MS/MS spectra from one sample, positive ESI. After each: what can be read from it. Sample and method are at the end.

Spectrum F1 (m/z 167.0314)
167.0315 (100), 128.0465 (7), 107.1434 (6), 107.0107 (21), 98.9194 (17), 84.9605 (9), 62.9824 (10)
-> Best ion formula, uncertain: C6H8NaO4+. This scan alone may not settle the call. RT = 0.3 min

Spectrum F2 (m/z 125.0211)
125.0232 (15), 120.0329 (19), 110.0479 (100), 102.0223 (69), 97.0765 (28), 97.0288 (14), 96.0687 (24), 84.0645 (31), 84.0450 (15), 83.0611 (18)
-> Best ion formula, uncertain: C4H6NaO3+. Possibly formed in the source. RT = 0.3 min

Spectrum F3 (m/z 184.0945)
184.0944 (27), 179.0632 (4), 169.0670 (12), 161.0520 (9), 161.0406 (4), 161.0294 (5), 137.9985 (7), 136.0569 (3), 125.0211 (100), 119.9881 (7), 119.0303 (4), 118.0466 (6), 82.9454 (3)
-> [M+Na]+ of C7H15NO3, probably Carnitine, C[N+](C)(C)CC(O)CC(=O)O. RT = 0.3 min.
Annotated peaks: m/z 184.0944 precursor; m/z 125.0211 C4H6NaO3+
Possible structures for C7H16NO3 [M+Na]+ (probability): Carnitine, C[N+](C)(C)CC(O)CC(=O)O (0.77); something else (0.23)

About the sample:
Organism: Mus musculus
Mass spectrometer: Q Exactive
Sample: method: C18 RP UHPLC, Q Exactive, positive mode; material: blood serum; extract: 80% methanol; treatment: LCMV infection (lymphocytic choriomeningitis virus)
Data set: Lab Serum Samples 11122019
